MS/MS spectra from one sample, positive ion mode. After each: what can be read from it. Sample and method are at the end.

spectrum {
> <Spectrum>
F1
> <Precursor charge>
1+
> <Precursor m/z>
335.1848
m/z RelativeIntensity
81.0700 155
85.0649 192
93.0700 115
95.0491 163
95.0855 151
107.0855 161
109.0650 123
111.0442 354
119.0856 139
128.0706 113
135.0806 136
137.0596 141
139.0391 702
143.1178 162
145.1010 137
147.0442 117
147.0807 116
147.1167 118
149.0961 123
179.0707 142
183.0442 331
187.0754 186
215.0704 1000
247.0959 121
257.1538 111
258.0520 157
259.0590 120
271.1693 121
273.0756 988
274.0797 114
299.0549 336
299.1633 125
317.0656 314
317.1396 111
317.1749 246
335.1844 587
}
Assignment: Best ion formula, uncertain: C19H27O5+. Eluted at 2.1 min.
Peak assignments: 335.1844 = C19H27O5+ (precursor) | 317.1749 = C19H25O4+ loss of H2O | 299.1633 = C19H23O3+ loss of 2 H2O | 271.1693 = C18H23O2+ loss of CH2O2 + H2O | 257.1538 = C17H21O2+ loss of C2H6O3 | 247.0959 = C14H15O4+ loss of C5H12O | 187.0754 = C12H11O2+ | 183.0442 = C12H7O2+ | 179.0707 = C10H11O3+ | 149.0961 = C10H13O+ | 147.0807 = C10H11O+ | 147.0442 = C9H7O2+ | 139.0391 = C7H7O3+ | 137.0596 = C8H9O2+ | 135.0806 = C9H11O+ | 119.0856 = C9H11+ | 111.0442 = C6H7O2+ | 109.0650 = C7H9O+ | 107.0855 = C8H11+ | 95.0855 = C7H11+ | 95.0491 = C6H7O+ | 93.0700 = C7H9+ | 85.0649 = C5H9O+ | 81.0700 = C6H9+

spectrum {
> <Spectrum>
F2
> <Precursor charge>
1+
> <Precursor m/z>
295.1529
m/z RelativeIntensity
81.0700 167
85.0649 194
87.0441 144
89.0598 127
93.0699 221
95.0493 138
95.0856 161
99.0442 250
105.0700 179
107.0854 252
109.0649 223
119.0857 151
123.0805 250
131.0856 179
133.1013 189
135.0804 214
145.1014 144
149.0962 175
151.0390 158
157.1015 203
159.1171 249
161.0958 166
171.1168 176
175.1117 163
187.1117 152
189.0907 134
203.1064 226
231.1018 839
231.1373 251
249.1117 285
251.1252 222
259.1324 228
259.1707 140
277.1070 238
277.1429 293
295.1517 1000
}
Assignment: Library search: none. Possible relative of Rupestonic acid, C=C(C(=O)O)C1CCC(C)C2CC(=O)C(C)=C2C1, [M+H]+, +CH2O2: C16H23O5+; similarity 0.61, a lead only. Ranked ion formulas (unconfirmed): C16H23O5+ (90% of fragment height). If right, neutral C16H22O5, [M+H]+. Under C16H23O5+: assigned ions: 277.1429 C16H21O4+, 259.1324 C16H19O3+, 249.1117 C14H17O4+, 231.1373 C15H19O2+, 231.1018 C14H15O3+, 203.1064 C13H15O2+, 189.0907 C12H13O2+, 187.1117 C13H15O+, 175.1117 C12H15O+, 171.1168 C13H15+, 161.0958 C11H13O+, 157.1015 C12H13+, 151.0390 C8H7O3+, 149.0962 C10H13O+, 135.0804 C9H11O+, 123.0805 C8H11O+, 119.0857 C9H11+, 109.0649 C7H9O+, 107.0854 C8H11+, 105.0700 C8H9+, 99.0442 C5H7O2+, 95.0856 C7H11+, 95.0493 C6H7O+, 93.0699 C7H9+, 89.0598 C4H9O2+, 87.0441 C4H7O2+, 85.0649 C5H9O+, 81.0700 C6H9+. Losses from the precursor: H2O to 277.1429, 2 H2O to 259.1324, C2H6O to 249.1117, CH2O2 + H2O to 231.1373. Eluted at 2.1 min.

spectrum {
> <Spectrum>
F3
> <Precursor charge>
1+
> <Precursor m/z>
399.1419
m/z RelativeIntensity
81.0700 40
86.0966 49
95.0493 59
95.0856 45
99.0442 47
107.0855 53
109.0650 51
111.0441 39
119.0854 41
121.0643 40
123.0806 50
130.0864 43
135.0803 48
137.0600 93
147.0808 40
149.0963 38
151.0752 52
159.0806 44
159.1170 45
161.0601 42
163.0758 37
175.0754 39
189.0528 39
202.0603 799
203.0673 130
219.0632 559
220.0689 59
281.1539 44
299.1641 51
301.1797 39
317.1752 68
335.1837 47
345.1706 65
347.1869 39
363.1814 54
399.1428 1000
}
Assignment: [M+Na]+ of C20H24O7; a weak lead is COc1cc(C(O)C(CO)Oc2ccc(C=CCO)cc2OC)ccc1O or something close to it. Eluted at 2.2 min.
Ranked candidates for C20H24O7 [M+Na]+: 0.30 COc1cc(C(O)C(CO)Oc2ccc(C=CCO)cc2OC)ccc1O | 0.11 COc1cc(C(Oc2ccc(C=CCO)cc2OC)C(O)CO)ccc1O | 0.59 none of these
Peak assignments: 399.1428 = C20H24NaO7+ (precursor) | 281.1539 = C19H21O2+ | 219.0632 = C10H12NaO4+ | 203.0673 = C10H12NaO3+ | 202.0603 = C10H11NaO3+• | 189.0528 = C9H10NaO3+ | 175.0754 = C11H11O2+ | 163.0758 = C10H11O2+ | 161.0601 = C10H9O2+ | 159.0806 = C11H11O+ | 151.0752 = C9H11O2+ | 149.0963 = C10H13O+ | 147.0808 = C10H11O+ | 137.0600 = C8H9O2+ | 135.0803 = C9H11O+ | 123.0806 = C8H11O+ | 121.0643 = C8H9O+ | 119.0854 = C9H11+ | 111.0441 = C6H7O2+ | 109.0650 = C7H9O+ | 107.0855 = C8H11+ | 99.0442 = C5H7O2+ | 95.0856 = C7H11+ | 95.0493 = C6H7O+ | 81.0700 = C6H9+

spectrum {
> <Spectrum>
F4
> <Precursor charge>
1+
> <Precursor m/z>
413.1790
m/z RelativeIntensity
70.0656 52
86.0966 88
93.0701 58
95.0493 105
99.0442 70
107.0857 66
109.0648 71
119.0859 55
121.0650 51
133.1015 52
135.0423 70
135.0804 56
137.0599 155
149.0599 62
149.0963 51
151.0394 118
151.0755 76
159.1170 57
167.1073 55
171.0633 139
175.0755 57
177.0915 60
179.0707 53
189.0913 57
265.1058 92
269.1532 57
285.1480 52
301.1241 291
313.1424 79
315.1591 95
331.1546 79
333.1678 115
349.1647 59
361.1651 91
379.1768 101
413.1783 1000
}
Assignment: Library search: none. No confident formula. Losses from the precursor: CH2O2 + H2O to 349.1647. Low-mass fragments fit 149.0963 C10H13O+, 121.0650 C8H9O+, 119.0859 C9H11+, 107.0857 C8H11+, 99.0442 C5H7O2+, 95.0493 C6H7O+, 93.0701 C7H9+, 86.0966 C5H12N+, 70.0656 C4H8N+. Commonly read as 86.0966 (leucine or isoleucine immonium), 70.0656 (proline immonium), though other structures fit. Eluted at 2.2 min.

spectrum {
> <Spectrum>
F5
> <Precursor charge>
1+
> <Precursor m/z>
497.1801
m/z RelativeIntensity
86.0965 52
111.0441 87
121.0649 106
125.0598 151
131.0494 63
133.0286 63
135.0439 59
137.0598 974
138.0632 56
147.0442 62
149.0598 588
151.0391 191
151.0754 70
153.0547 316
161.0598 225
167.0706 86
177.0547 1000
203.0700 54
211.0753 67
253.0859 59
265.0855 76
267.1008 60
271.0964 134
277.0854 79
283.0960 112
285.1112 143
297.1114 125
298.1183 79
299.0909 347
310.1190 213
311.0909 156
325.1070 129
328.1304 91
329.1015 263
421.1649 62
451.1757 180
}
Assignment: Likely formula C27H28O9 ([M+H]+, ion C27H29O9+). Eluted at 2.2 min.
Peak assignments: 451.1757 = C26H27O7+ loss of CH2O2 | 421.1649 = C25H25O6+ loss of C2H4O3 | 329.1015 = C18H17O6+ | 325.1070 = C19H17O5+ | 311.0909 = C18H15O5+ | 310.1190 = C19H18O4+• | 299.0909 = C17H15O5+ | 297.1114 = C18H17O4+ | 285.1112 = C17H17O4+ | 283.0960 = C17H15O4+ | 277.0854 = C18H13O3+ | 271.0964 = C16H15O4+ | 267.1008 = C17H15O3+ | 265.0855 = C17H13O3+ | 253.0859 = C16H13O3+ | 211.0753 = C14H11O2+ | 203.0700 = C12H11O3+ | 177.0547 = C10H9O3+ | 167.0706 = C9H11O3+ | 161.0598 = C10H9O2+ | 153.0547 = C8H9O3+ | 151.0754 = C9H11O2+ | 151.0391 = C8H7O3+ | 149.0598 = C9H9O2+ | 147.0442 = C9H7O2+ | 137.0598 = C8H9O2+ | 135.0439 = C8H7O2+ | 133.0286 = C8H5O2+ | 131.0494 = C9H7O+ | 125.0598 = C7H9O2+ | 121.0649 = C8H9O+ | 111.0441 = C6H7O2+

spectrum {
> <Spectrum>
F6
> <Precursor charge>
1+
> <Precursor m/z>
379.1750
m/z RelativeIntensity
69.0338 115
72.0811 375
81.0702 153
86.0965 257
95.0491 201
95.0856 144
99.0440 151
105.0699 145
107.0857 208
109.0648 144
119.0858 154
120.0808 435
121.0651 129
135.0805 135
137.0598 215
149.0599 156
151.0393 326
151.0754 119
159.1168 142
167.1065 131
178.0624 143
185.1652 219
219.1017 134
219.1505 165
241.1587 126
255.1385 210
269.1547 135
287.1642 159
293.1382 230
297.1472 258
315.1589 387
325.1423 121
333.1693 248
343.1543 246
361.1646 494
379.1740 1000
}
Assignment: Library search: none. No confident formula. Losses from the precursor: H2O to 361.1646, 2 H2O to 343.1543, CH2O2 to 333.1693, CH2O2 + H2O to 315.1589. Low-mass fragments fit 121.0651 C8H9O+, 120.0808 C8H10N+, 119.0858 C9H11+, 107.0857 C8H11+, 105.0699 C8H9+, 95.0856 C7H11+, 86.0965 C5H12N+, 81.0702 C6H9+, 72.0811 C4H10N+, 69.0338 C4H5O+. Commonly read as 120.0808 (phenylalanine immonium), 86.0965 (leucine or isoleucine immonium), though other structures fit. Eluted at 2.2 min.

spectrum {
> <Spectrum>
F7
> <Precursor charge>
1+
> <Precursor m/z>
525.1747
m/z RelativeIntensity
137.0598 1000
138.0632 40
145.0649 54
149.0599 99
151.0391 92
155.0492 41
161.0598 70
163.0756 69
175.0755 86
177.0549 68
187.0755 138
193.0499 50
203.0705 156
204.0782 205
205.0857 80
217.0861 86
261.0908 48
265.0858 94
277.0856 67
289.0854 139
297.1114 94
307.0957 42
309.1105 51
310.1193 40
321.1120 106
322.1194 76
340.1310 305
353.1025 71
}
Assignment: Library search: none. Ranked ion formulas (unconfirmed): C28H29O10+ (100% of fragment height). Under C28H29O10+: assigned ions: 353.1025 C20H17O6+, 321.1120 C20H17O4+, 307.0957 C19H15O4+, 297.1114 C18H17O4+, 289.0854 C19H13O3+, 277.0856 C18H13O3+, 265.0858 C17H13O3+, 261.0908 C18H13O2+, 217.0861 C13H13O3+, 205.0857 C12H13O3+, 203.0705 C12H11O3+, 193.0499 C10H9O4+, 187.0755 C12H11O2+, 177.0549 C10H9O3+, 175.0755 C11H11O2+, 163.0756 C10H11O2+, 161.0598 C10H9O2+, 155.0492 C11H7O+, 151.0391 C8H7O3+, 149.0599 C9H9O2+, 145.0649 C10H9O+, 137.0598 C8H9O2+. Eluted at 2.3 min.

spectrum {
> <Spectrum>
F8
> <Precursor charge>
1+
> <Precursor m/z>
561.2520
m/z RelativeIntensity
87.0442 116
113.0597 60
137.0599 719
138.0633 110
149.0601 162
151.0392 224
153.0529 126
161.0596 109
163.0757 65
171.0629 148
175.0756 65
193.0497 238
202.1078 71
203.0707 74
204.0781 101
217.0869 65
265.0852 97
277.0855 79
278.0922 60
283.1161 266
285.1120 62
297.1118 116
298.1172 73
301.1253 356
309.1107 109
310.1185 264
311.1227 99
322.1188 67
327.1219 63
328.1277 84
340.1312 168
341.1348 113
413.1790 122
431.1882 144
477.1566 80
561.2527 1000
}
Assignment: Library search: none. No confident formula. Low-mass fragments fit 87.0442 C4H7O2+. Eluted at 2.3 min.

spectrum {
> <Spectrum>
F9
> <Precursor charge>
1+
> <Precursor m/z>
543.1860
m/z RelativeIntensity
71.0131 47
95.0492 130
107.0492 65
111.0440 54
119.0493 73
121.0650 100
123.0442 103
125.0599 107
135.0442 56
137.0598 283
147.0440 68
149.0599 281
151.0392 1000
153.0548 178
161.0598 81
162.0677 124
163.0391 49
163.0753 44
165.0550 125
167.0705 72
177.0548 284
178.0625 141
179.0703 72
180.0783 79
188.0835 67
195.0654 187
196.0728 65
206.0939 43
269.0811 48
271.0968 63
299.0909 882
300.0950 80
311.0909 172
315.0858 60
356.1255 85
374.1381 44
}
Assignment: Best ion formula, uncertain: C28H31O11+. Eluted at 2.4 min.
Peak assignments: 315.0858 = C17H15O6+ | 311.0909 = C18H15O5+ | 299.0909 = C17H15O5+ | 271.0968 = C16H15O4+ | 269.0811 = C16H13O4+ | 195.0654 = C10H11O4+ | 179.0703 = C10H11O3+ | 178.0625 = C10H10O3+• | 177.0548 = C10H9O3+ | 167.0705 = C9H11O3+ | 165.0550 = C9H9O3+ | 163.0753 = C10H11O2+ | 163.0391 = C9H7O3+ | 162.0677 = C10H10O2+• | 161.0598 = C10H9O2+ | 153.0548 = C8H9O3+ | 151.0392 = C8H7O3+ | 149.0599 = C9H9O2+ | 147.0440 = C9H7O2+ | 137.0598 = C8H9O2+ | 135.0442 = C8H7O2+ | 125.0599 = C7H9O2+ | 123.0442 = C7H7O2+ | 121.0650 = C8H9O+ | 119.0493 = C8H7O+ | 111.0440 = C6H7O2+ | 107.0492 = C7H7O+ | 95.0492 = C6H7O+ | 71.0131 = C3H3O2+

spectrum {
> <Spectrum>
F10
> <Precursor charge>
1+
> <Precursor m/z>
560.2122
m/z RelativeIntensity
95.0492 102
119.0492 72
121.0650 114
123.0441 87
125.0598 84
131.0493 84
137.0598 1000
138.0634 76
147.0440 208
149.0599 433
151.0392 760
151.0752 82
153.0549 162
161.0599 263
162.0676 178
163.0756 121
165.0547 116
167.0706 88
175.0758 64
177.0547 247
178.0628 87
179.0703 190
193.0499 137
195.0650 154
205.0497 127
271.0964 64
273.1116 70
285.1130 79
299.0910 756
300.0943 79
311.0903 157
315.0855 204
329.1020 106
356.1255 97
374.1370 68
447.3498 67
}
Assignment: Best ion formula, uncertain: C28H34NO11+. Eluted at 2.4 min.
Peak assignments: 329.1020 = C18H17O6+ | 315.0855 = C17H15O6+ | 311.0903 = C18H15O5+ | 299.0910 = C17H15O5+ | 285.1130 = C17H17O4+ | 273.1116 = C16H17O4+ | 271.0964 = C16H15O4+ | 205.0497 = C11H9O4+ | 195.0650 = C10H11O4+ | 193.0499 = C10H9O4+ | 179.0703 = C10H11O3+ | 177.0547 = C10H9O3+ | 175.0758 = C11H11O2+ | 167.0706 = C9H11O3+ | 165.0547 = C9H9O3+ | 163.0756 = C10H11O2+ | 162.0676 = C10H10O2+• | 161.0599 = C10H9O2+ | 153.0549 = C8H9O3+ | 151.0752 = C9H11O2+ | 151.0392 = C8H7O3+ | 149.0599 = C9H9O2+ | 147.0440 = C9H7O2+ | 137.0598 = C8H9O2+ | 131.0493 = C9H7O+ | 125.0598 = C7H9O2+ | 123.0441 = C7H7O2+ | 121.0650 = C8H9O+ | 119.0492 = C8H7O+ | 95.0492 = C6H7O+

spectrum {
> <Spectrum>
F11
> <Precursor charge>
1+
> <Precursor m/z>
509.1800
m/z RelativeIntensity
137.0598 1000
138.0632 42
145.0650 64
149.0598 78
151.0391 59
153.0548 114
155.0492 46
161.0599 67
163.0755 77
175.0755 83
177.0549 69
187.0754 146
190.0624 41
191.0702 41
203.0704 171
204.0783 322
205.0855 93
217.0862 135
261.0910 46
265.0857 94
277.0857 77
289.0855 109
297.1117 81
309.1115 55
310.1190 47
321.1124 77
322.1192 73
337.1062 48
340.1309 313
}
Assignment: Reads as calcium adduct ion (CaC16H39NO12S+). Eluted at 2.5 min.

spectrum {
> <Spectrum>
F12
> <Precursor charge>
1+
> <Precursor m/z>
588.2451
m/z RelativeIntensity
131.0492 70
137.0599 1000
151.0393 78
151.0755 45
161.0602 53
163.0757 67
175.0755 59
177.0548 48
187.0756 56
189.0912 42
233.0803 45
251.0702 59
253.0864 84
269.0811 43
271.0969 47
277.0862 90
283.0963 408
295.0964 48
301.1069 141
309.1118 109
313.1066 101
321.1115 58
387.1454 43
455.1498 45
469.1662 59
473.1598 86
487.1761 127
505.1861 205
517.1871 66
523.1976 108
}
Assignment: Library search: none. Ranked ion formulas (unconfirmed): C30H38NO11+ (100% of fragment height). Eluted at 2.5 min.

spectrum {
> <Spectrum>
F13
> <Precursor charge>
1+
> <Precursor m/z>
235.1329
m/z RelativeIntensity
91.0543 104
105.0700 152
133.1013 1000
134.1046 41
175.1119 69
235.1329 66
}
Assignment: Best ion formula, uncertain: C14H19O3+. This spectrum alone may not be enough to confirm it. Eluted at 2.5 min.
Peak assignments: 235.1329 = C14H19O3+ (precursor) | 175.1119 = C12H15O+ loss of C2H4O2 | 105.0700 = C8H9+ | 91.0543 = C7H7+

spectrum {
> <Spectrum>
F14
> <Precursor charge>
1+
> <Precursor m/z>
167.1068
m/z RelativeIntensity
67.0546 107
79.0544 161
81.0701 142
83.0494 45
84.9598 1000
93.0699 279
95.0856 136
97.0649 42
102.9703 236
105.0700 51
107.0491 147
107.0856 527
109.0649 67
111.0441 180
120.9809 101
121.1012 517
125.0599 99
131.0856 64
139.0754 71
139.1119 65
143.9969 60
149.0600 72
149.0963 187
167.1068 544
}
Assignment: Composition C10H15O2+; not identified further. Eluted at 2.6 min.
Peak assignments: 167.1068 = C10H15O2+ (precursor) | 149.0963 = C10H13O+ loss of H2O | 139.1119 = C9H15O+ loss of CO | 139.0754 = C8H11O2+ loss of C2H4 | 125.0599 = C7H9O2+ loss of C3H6 | 111.0441 = C6H7O2+ loss of C4H8 | 109.0649 = C7H9O+ loss of C3H6O | 107.0856 = C8H11+ loss of C2H4O2 | 107.0491 = C7H7O+ loss of C3H8O | 105.0700 = C8H9+ loss of C2H6O2 | 97.0649 = C6H9O+ loss of C4H6O | 95.0856 = C7H11+ loss of C3H4O2 | 93.0699 = C7H9+ loss of C3H6O2 | 83.0494 = C5H7O+ loss of C5H8O | 81.0701 = C6H9+ loss of C4H6O2 | 79.0544 = C6H7+ loss of C4H8O2 | 67.0546 = C5H7+

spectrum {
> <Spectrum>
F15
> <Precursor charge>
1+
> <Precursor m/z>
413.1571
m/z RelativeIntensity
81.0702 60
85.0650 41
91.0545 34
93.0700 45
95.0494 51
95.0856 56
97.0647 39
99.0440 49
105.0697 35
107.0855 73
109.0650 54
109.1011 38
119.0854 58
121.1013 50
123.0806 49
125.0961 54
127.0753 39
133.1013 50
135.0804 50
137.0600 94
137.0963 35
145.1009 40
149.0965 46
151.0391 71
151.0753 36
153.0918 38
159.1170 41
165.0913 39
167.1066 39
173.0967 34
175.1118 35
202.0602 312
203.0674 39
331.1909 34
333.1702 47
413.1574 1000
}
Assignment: Best ion formula, uncertain: C21H26NaO7+. Eluted at 2.6 min.
Peak assignments: 413.1574 = C21H26NaO7+ (precursor) | 333.1702 = C19H25O5+ loss of C2HNaO2 | 203.0674 = C10H12NaO3+ | 202.0602 = C10H11NaO3+• | 175.1118 = C12H15O+ | 173.0967 = C12H13O+ | 167.1066 = C10H15O2+ | 165.0913 = C10H13O2+ | 153.0918 = C9H13O2+ | 151.0753 = C9H11O2+ | 151.0391 = C8H7O3+ | 149.0965 = C10H13O+ | 137.0963 = C9H13O+ | 137.0600 = C8H9O2+ | 135.0804 = C9H11O+ | 127.0753 = C7H11O2+ | 125.0961 = C8H13O+ | 123.0806 = C8H11O+ | 119.0854 = C9H11+ | 109.1011 = C8H13+ | 109.0650 = C7H9O+ | 107.0855 = C8H11+ | 105.0697 = C8H9+ | 99.0440 = C5H7O2+ | 97.0647 = C6H9O+ | 95.0856 = C7H11+ | 95.0494 = C6H7O+ | 93.0700 = C7H9+ | 91.0545 = C7H7+ | 85.0650 = C5H9O+ | 81.0702 = C6H9+

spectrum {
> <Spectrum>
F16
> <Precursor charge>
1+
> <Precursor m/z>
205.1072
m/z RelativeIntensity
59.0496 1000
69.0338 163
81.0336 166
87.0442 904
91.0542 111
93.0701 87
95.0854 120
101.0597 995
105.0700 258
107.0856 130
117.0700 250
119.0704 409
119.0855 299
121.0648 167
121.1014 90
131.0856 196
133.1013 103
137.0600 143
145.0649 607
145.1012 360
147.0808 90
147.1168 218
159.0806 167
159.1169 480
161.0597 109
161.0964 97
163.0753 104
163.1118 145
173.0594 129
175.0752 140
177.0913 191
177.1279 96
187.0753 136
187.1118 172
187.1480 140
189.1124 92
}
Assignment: Best ion formula, uncertain: C9H17O5+. Eluted at 2.6 min.
Peak assignments: 137.0600 = C8H9O2+ loss of CH8O3 | 121.0648 = C8H9O+ loss of CH8O4 | 119.0704 = C5H11O3+ loss of C4H6O2 | 107.0856 = C8H11+ loss of CH6O5 | 105.0700 = C8H9+ | 101.0597 = C5H9O2+ | 95.0854 = C7H11+ | 93.0701 = C7H9+ | 91.0542 = C7H7+ | 87.0442 = C4H7O2+ | 81.0336 = C5H5O+ | 69.0338 = C4H5O+ | 59.0496 = C3H7O+

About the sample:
Source given for the study: environmental samples
MS platform: Q Exactive
Preparation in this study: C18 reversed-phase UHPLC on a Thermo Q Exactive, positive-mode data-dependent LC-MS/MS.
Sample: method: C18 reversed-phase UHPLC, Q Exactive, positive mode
Project: EMP 500 Metabolomics
MassIVE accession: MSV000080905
